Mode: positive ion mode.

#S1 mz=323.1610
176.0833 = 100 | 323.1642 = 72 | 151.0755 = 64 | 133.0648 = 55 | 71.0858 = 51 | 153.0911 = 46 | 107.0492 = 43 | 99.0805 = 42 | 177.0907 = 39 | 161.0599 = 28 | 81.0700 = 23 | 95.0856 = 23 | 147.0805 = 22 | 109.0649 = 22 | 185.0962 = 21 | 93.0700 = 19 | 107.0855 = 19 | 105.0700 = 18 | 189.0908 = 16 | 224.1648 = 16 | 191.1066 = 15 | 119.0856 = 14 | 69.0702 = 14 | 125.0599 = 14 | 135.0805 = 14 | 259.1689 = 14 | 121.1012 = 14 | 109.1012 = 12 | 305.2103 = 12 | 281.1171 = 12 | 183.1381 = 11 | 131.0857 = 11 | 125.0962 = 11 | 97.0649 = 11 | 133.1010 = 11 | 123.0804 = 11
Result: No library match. Candidate ion formulas, none certain: C16H23N2O5+ (100% of fragment height); C14H28O6P+ (96% of fragment height). By mass alone: 133.1010 C10H13+, 131.0857 C10H11+, 125.0599 C7H9O2+, 119.0856 C9H11+, 109.1012 C8H13+, 109.0649 C7H9O+, 107.0855 C8H11+, 105.0700 C8H9+, 97.0649 C6H9O+, 95.0856 C7H11+, 93.0700 C7H9+, 81.0700 C6H9+, 71.0858 C5H11+, 69.0702 C5H9+. Retention time: 3.7 min.

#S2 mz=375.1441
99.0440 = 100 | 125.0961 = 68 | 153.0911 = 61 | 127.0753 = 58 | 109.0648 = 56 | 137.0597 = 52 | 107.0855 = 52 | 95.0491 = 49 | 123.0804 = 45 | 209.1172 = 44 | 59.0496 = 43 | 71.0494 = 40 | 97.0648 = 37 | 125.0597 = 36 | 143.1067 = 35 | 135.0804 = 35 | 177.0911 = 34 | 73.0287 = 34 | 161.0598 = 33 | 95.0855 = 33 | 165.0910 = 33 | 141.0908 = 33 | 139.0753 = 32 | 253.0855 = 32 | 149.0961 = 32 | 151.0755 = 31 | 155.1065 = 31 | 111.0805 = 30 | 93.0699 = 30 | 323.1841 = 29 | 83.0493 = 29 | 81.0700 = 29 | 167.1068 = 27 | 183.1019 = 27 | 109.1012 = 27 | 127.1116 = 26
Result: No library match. Candidate ion formulas, none certain: C20H23O7+ (100% of fragment height). Assuming C20H23O7+: assigned ions: 253.0855 C16H13O3+, 209.1172 C12H17O3+, 183.1019 C10H15O3+, 177.0911 C11H13O2+, 167.1068 C10H15O2+, 165.0910 C10H13O2+, 161.0598 C10H9O2+, 155.1065 C9H15O2+, 153.0911 C9H13O2+, 151.0755 C9H11O2+, 149.0961 C10H13O+, 143.1067 C8H15O2+, 141.0908 C8H13O2+, 139.0753 C8H11O2+, 137.0597 C8H9O2+, 127.1116 C8H15O+, 127.0753 C7H11O2+, 125.0597 C7H9O2+, 111.0805 C7H11O+, 109.1012 C8H13+, 109.0648 C7H9O+, 107.0855 C8H11+, 99.0440 C5H7O2+, 97.0648 C6H9O+, 95.0855 C7H11+, 95.0491 C6H7O+, 93.0699 C7H9+, 83.0493 C5H7O+, 81.0700 C6H9+, 73.0287 C3H5O2+, 71.0494 C4H7O+, 59.0496 C3H7O+. Retention time: 2.3 min.

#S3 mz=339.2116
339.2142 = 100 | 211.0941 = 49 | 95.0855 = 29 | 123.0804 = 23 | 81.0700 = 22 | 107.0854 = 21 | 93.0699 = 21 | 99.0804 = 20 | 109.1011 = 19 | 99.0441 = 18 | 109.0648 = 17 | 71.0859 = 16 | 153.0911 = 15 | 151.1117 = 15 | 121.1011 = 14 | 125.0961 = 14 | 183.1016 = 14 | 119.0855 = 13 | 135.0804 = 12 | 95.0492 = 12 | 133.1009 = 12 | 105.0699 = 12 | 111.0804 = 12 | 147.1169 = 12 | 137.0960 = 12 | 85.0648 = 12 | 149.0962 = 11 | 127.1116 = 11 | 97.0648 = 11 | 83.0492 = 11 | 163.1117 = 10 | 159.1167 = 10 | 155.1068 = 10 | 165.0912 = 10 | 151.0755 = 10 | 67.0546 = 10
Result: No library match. No formula scored well. By mass alone: 159.1167 C12H15+, 155.1068 C9H15O2+, 149.0962 C10H13O+, 147.1169 C11H15+, 133.1009 C10H13+, 119.0855 C9H11+, 109.1011 C8H13+, 107.0854 C8H11+, 105.0699 C8H9+, 95.0855 C7H11+, 93.0699 C7H9+, 81.0700 C6H9+, 71.0859 C5H11+, 67.0546 C5H7+. Retention time: 3.5 min.

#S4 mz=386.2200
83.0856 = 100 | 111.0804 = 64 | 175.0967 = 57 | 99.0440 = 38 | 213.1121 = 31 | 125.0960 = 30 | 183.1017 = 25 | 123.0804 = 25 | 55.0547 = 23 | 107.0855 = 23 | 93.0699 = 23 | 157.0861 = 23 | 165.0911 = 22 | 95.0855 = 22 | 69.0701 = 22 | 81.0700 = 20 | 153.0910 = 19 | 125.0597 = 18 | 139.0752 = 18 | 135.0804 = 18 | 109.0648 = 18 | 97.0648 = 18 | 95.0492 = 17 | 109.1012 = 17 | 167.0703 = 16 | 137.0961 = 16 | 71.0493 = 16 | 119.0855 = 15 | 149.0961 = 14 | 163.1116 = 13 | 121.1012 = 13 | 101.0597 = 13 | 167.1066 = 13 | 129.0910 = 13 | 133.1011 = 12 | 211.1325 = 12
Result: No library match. Candidate ion formulas, none certain: C18H33N3O4P+ (100% of fragment height). By mass alone: 157.0861 C8H13O3+, 133.1011 C10H13+, 119.0855 C9H11+, 109.1012 C8H13+, 107.0855 C8H11+, 95.0855 C7H11+, 93.0699 C7H9+, 83.0856 C6H11+, 81.0700 C6H9+, 71.0493 C4H7O+, 69.0701 C5H9+, 55.0547 C4H7+. Retention time: 2.7 min.

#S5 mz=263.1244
263.1251 = 100 [C13H20NaO4+ (precursor)] | 227.1276 = 37 [C12H19O4+] | 191.1066 = 25 [C12H15O2+] | 181.1222 = 16 [C11H17O2+] | 189.1121 = 14 [C9H17O4+] | 163.1118 = 13 [C11H15O+] | 111.0440 = 11 [C6H7O2+] | 209.1172 = 8 [C12H17O3+] | 228.1309 = 7 | 124.1202 = 6 | 81.0700 = 6 [C6H9+] | 125.0960 = 6 | 109.1012 = 6 [C8H13+] | 229.1073 = 5 | 93.0698 = 5 [C7H9+] | 145.1011 = 4 [C11H13+] | 192.1100 = 4 | 173.0961 = 4 [C12H13O+] | 153.1273 = 4 [C10H17O+] | 123.1167 = 4 [C9H15+] | 133.1011 = 4 [C10H13+] | 67.0545 = 4 [C5H7+] | 111.0804 = 4 [C7H11O+] | 107.0854 = 4 [C8H11+] | 147.1168 = 4 [C11H15+] | 109.0647 = 4 [C7H9O+] | 121.1011 = 4 | 95.0855 = 4 [C7H11+] | 119.0856 = 3 [C9H11+] | 135.0803 = 3 | 188.1364 = 3 | 171.1011 = 3 [C9H15O3+] | 149.0961 = 3 [C10H13O+] | 131.0856 = 3 [C10H11+] | 83.0493 = 3 [C5H7O+] | 97.1011 = 3 [C7H13+]
Result: Tentative composition C13H20NaO4+. This ion alone may not settle the call. Retention time: 2.4 min.

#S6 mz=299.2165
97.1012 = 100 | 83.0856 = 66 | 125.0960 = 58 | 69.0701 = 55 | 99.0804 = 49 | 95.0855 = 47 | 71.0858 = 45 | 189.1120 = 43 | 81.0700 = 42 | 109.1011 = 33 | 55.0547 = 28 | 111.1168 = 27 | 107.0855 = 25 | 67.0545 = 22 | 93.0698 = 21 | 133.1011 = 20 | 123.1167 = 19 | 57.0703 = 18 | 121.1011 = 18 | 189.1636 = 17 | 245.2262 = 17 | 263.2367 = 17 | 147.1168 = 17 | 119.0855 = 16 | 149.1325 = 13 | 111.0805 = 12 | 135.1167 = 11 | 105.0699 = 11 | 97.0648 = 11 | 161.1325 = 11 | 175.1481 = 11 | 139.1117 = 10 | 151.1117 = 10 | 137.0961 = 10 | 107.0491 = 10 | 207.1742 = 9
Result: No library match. No formula scored well. By mass alone: 149.1325 C11H17+, 135.1167 C10H15+, 123.1167 C9H15+, 111.1168 C8H15+, 109.1011 C8H13+, 107.0855 C8H11+, 97.1012 C7H13+, 95.0855 C7H11+, 93.0698 C7H9+, 83.0856 C6H11+, 81.0700 C6H9+, 71.0858 C5H11+, 69.0701 C5H9+, 67.0545 C5H7+, 57.0703 C4H9+, 55.0547 C4H7+. Retention time: 3.5 min.

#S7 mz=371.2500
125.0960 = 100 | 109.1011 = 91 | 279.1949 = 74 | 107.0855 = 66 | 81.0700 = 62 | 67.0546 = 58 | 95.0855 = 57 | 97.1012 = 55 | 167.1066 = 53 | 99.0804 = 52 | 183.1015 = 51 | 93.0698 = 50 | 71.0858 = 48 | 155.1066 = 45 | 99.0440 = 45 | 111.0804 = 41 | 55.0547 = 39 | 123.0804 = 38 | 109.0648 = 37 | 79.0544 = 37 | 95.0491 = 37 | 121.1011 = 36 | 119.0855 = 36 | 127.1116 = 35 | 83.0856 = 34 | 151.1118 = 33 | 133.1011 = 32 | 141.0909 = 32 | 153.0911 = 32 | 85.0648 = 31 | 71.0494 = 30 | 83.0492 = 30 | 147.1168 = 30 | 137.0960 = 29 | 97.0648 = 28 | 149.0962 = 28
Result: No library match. No formula scored well. By mass alone: 147.1168 C11H15+, 133.1011 C10H13+, 119.0855 C9H11+, 109.1011 C8H13+, 107.0855 C8H11+, 97.1012 C7H13+, 95.0855 C7H11+, 93.0698 C7H9+, 83.0856 C6H11+, 81.0700 C6H9+, 79.0544 C6H7+, 71.0858 C5H11+, 71.0494 C4H7O+, 67.0546 C5H7+, 55.0547 C4H7+. Retention time: 3.1 min.

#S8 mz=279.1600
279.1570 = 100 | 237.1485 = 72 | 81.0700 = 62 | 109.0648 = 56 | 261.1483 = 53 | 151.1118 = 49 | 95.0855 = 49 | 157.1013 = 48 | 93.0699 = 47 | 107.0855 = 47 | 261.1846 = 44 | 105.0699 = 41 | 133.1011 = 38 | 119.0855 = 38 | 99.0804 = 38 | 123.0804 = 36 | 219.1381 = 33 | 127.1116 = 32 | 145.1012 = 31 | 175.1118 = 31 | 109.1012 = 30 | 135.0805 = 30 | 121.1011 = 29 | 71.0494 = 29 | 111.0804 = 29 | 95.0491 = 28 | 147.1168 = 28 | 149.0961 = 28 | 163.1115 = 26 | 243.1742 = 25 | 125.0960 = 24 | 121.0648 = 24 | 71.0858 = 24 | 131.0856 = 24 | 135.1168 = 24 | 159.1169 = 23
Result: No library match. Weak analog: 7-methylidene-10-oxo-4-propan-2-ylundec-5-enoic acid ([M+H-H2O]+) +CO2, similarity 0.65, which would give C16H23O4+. Candidate ion formulas, none certain: C16H23O4+ (95% of fragment height). Assuming C16H23O4+: peaks explained: 261.1483 C16H21O3+, 237.1485 C14H21O3+, 219.1381 C14H19O2+, 175.1118 C12H15O+, 163.1115 C11H15O+, 159.1169 C12H15+, 157.1013 C12H13+, 151.1118 C10H15O+, 149.0961 C10H13O+, 147.1168 C11H15+, 145.1012 C11H13+, 135.1168 C10H15+, 133.1011 C10H13+, 131.0856 C10H11+, 127.1116 C8H15O+, 121.0648 C8H9O+, 119.0855 C9H11+, 111.0804 C7H11O+, 109.1012 C8H13+, 109.0648 C7H9O+, 107.0855 C8H11+, 105.0699 C8H9+, 99.0804 C6H11O+, 95.0855 C7H11+, 95.0491 C6H7O+, 93.0699 C7H9+, 81.0700 C6H9+, 71.0858 C5H11+, 71.0494 C4H7O+. Losses from the precursor: C2H2O to 237.1485, C2H4O2 to 219.1381, C5H8O4 to 147.1168, C6H10O4 to 133.1011. Retention time: 3.0 min.

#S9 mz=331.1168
149.0598 = 100 [C9H9O2+] | 83.0493 = 33 [C5H7O+] | 99.0440 = 30 [C5H7O2+] | 127.0754 = 28 [C7H11O2+] | 95.0855 = 27 [C7H11+] | 107.0855 = 26 [C8H11+] | 81.0700 = 26 [C6H9+] | 253.0858 = 25 [C16H13O3+] | 125.0961 = 25 | 109.0648 = 24 [C7H9O+] | 123.0804 = 23 | 55.0547 = 23 [C4H7+] | 331.1166 = 22 [C18H19O6+ (precursor)] | 93.0699 = 21 [C7H9+] | 97.0648 = 21 [C6H9O+] | 105.0699 = 21 [C8H9+] | 95.0492 = 21 [C6H7O+] | 71.0494 = 19 [C4H7O+] | 137.0597 = 19 [C8H9O2+] | 125.0598 = 19 [C7H9O2+] | 155.1066 = 19 | 85.0649 = 18 [C5H9O+] | 109.1012 = 18 [C8H13+] | 79.0544 = 17 [C6H7+] | 127.1117 = 17 | 209.1172 = 17 | 59.0496 = 17 [C3H7O+] | 121.1012 = 17 | 277.1797 = 17 | 111.0805 = 17 [C7H11O+] | 169.0861 = 16 [C9H13O3+] | 295.1898 = 16 | 165.0547 = 15 [C9H9O3+] | 133.1012 = 15 [C10H13+] | 153.0909 = 14 [C9H13O2+] | 161.0598 = 14 [C10H9O2+]
Result: C18H19O6+; most likely C18H18O6 as [M+H]+. No structure assigned. This scan alone may not settle the call. Retention time: 2.5 min.

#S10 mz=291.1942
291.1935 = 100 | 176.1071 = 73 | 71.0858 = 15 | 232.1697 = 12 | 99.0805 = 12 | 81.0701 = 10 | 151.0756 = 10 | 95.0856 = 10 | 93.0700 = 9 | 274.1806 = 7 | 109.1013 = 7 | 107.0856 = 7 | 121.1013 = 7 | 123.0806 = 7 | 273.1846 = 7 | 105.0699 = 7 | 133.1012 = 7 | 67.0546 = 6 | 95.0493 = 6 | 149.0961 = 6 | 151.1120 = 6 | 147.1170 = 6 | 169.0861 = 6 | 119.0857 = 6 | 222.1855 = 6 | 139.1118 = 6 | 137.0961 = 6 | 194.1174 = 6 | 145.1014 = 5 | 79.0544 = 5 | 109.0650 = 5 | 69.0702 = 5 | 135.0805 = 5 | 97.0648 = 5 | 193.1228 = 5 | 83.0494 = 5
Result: Tentative composition C18H27O3+. Retention time: 3.6 min.

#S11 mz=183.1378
123.0440 = 100 | 95.0491 = 84 [C6H7O+] | 123.0804 = 70 | 165.0911 = 70 | 97.0648 = 68 [C6H9O+] | 125.0597 = 61 [C7H9O2+] | 95.0855 = 54 [C7H11+] | 137.0961 = 48 [C9H13O+] | 93.0699 = 46 [C7H9+] | 99.0804 = 41 [C6H11O+] | 99.0441 = 37 [C5H7O2+] | 81.0700 = 35 [C6H9+] | 119.0856 = 35 [C9H11+] | 71.0494 = 34 [C4H7O+] | 155.0703 = 30 | 147.0805 = 26 | 109.1012 = 22 [C8H13+] | 140.0468 = 21 | 73.0650 = 17 [C4H9O+] | 67.0546 = 15 [C5H7+] | 105.0699 = 15 [C8H9+] | 85.0649 = 14 [C5H9O+] | 109.0648 = 14 [C7H9O+] | 183.1378 = 13 [C11H19O2+ (precursor)] | 155.1064 = 12 [C9H15O2+] | 123.1166 = 11 [C9H15+] | 79.0544 = 11 [C6H7+] | 111.0805 = 11 [C7H11O+] | 107.0856 = 11 [C8H11+] | 85.0285 = 10 [C4H5O2+] | 127.0753 = 9 [C7H11O2+] | 124.0474 = 9 | 55.0547 = 9 [C4H7+] | 83.0493 = 9 [C5H7O+] | 166.0948 = 8 | 96.0525 = 8
Result: Ion formula C11H19O2+; adduct and structure open. Retention time: 2.4 min.

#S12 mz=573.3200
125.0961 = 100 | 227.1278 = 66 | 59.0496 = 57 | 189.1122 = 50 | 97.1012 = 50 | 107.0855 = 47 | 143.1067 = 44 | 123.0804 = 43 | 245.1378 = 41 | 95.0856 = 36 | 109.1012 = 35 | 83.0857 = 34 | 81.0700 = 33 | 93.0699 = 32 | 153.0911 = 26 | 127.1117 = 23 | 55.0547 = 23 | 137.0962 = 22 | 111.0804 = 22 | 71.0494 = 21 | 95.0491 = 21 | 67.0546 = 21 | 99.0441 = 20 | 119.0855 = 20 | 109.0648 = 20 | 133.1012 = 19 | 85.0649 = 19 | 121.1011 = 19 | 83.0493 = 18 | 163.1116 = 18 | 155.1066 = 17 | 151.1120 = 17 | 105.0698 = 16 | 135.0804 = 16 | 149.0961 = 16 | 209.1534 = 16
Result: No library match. Candidate ion formulas, none certain: C36H45O6+ (100% of fragment height). By mass alone: 151.1120 C10H15O+, 137.0962 C9H13O+, 133.1012 C10H13+, 119.0855 C9H11+, 109.1012 C8H13+, 107.0855 C8H11+, 105.0698 C8H9+, 97.1012 C7H13+, 95.0856 C7H11+, 93.0699 C7H9+, 85.0649 C5H9O+, 83.0857 C6H11+, 83.0493 C5H7O+, 81.0700 C6H9+, 71.0494 C4H7O+, 67.0546 C5H7+, 59.0496 C3H7O+, 55.0547 C4H7+. Retention time: 3.5 min.

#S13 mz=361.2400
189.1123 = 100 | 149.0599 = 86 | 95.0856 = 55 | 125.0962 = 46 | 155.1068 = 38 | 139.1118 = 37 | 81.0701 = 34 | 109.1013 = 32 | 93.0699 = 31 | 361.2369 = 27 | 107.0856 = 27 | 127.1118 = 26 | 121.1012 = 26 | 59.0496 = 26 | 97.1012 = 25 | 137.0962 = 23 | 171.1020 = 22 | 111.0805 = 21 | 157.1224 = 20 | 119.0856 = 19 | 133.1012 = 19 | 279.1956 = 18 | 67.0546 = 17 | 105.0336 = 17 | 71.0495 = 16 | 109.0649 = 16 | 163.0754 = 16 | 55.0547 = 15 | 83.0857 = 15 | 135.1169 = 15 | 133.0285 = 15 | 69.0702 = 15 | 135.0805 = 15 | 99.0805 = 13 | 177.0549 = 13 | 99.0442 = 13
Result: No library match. Candidate ion formulas, none certain: C19H37O4S+ (100% of fragment height). By mass alone: 171.1020 C9H15O3+, 155.1068 C9H15O2+, 137.0962 C9H13O+, 135.1169 C10H15+, 133.1012 C10H13+, 119.0856 C9H11+, 111.0805 C7H11O+, 109.1013 C8H13+, 109.0649 C7H9O+, 107.0856 C8H11+, 99.0442 C5H7O2+, 97.1012 C7H13+, 95.0856 C7H11+, 93.0699 C7H9+, 83.0857 C6H11+, 81.0701 C6H9+, 71.0495 C4H7O+, 69.0702 C5H9+, 67.0546 C5H7+, 59.0496 C3H7O+, 55.0547 C4H7+. Retention time: 3.6 min.

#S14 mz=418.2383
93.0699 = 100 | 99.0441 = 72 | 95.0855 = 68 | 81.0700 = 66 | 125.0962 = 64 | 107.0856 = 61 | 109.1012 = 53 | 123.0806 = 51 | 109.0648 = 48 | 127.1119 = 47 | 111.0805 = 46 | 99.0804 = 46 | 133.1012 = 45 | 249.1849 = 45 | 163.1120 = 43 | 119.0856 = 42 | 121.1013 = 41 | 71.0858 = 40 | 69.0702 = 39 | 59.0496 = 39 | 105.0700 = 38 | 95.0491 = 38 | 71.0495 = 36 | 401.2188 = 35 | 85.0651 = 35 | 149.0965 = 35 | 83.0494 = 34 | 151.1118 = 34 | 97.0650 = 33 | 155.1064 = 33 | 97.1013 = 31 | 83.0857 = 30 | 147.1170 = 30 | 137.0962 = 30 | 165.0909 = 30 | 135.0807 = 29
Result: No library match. Candidate ion formulas, none certain: C27H32NO3+ (100% of fragment height). Top candidate: [M+H]+ of C27H31NO3. Assuming C27H32NO3+: peaks explained: 249.1849 C16H25O2+, 165.0909 C10H13O2+, 163.1120 C11H15O+, 155.1064 C9H15O2+, 151.1118 C10H15O+, 149.0965 C10H13O+, 147.1170 C11H15+, 137.0962 C9H13O+, 133.1012 C10H13+, 127.1119 C8H15O+, 119.0856 C9H11+, 111.0805 C7H11O+, 109.1012 C8H13+, 109.0648 C7H9O+, 107.0856 C8H11+, 105.0700 C8H9+, 99.0804 C6H11O+, 99.0441 C5H7O2+, 97.1013 C7H13+, 97.0650 C6H9O+, 95.0855 C7H11+, 95.0491 C6H7O+, 93.0699 C7H9+, 85.0651 C5H9O+, 83.0857 C6H11+, 83.0494 C5H7O+, 81.0700 C6H9+, 71.0858 C5H11+, 71.0495 C4H7O+, 69.0702 C5H9+, 59.0496 C3H7O+. Retention time: 3.7 min.

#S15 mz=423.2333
423.2369 = 100 [C21H36NaO7+ (precursor)] | 125.0961 = 35 | 99.0441 = 26 [C5H7O2+] | 95.0855 = 25 [C7H11+] | 107.0855 = 24 [C8H11+] | 109.0647 = 23 [C7H9O+] | 123.0804 = 19 | 135.0804 = 19 | 95.0491 = 19 [C6H7O+] | 93.0699 = 19 [C7H9+] | 123.0418 = 18 [C5H8NaO2+] | 81.0700 = 17 [C6H9+] | 153.0911 = 17 [C9H13O2+] | 127.0754 = 17 [C7H11O2+] | 59.0496 = 16 [C3H7O+] | 149.0961 = 15 [C10H13O+] | 111.0805 = 15 [C7H11O+] | 121.1012 = 15 | 97.0649 = 14 [C6H9O+] | 71.0495 = 14 [C4H7O+] | 119.0854 = 13 [C9H11+] | 109.1013 = 13 [C8H13+] | 83.0493 = 13 [C5H7O+] | 133.1012 = 13 [C10H13+] | 125.0598 = 13 [C7H9O2+] | 165.0909 = 12 [C10H13O2+] | 85.0649 = 12 [C5H9O+] | 97.1011 = 12 [C7H13+] | 145.1012 = 12 [C11H13+] | 137.0961 = 12 [C9H13O+] | 127.1117 = 11 [C8H15O+] | 151.0753 = 11 [C9H11O2+] | 143.1067 = 10 [C8H15O2+] | 105.0699 = 10 [C8H9+] | 155.1065 = 10 [C9H15O2+] | 121.0649 = 9 [C8H9O+]
Result: Tentative composition C21H36NaO7+. This scan alone may not settle the call. Retention time: 2.9 min.

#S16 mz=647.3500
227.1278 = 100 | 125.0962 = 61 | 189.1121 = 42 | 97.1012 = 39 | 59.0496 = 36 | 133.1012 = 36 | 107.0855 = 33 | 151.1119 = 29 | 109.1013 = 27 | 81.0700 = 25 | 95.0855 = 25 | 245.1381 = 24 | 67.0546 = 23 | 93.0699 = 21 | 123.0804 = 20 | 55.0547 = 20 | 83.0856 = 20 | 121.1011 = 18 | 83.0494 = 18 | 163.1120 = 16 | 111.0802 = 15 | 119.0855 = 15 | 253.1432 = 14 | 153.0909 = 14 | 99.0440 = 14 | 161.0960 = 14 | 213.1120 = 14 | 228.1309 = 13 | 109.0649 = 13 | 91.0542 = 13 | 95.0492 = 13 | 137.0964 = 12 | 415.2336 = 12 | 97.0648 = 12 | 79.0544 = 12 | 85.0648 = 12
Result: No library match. Candidate ion formulas, none certain: C39H52O6P+ (100% of fragment height); C28H55O16+ (100% of fragment height). By mass alone: 163.1120 C11H15O+, 151.1119 C10H15O+, 137.0964 C9H13O+, 133.1012 C10H13+, 119.0855 C9H11+, 109.1013 C8H13+, 109.0649 C7H9O+, 107.0855 C8H11+, 97.1012 C7H13+, 95.0855 C7H11+, 93.0699 C7H9+, 91.0542 C7H7+, 83.0856 C6H11+, 83.0494 C5H7O+, 81.0700 C6H9+, 79.0544 C6H7+, 67.0546 C5H7+, 59.0496 C3H7O+, 55.0547 C4H7+. Retention time: 3.5 min.

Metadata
Source: Homo sapiens
Mass spectrometer: Q Exactive
This injection: extract: ethanol-water (9:1); method: C18 reverse phase, positive ESI, Q Exactive; time: day 5; material: oral cavity swab
Keywords: SEED, untargeted metabolomics, fecal
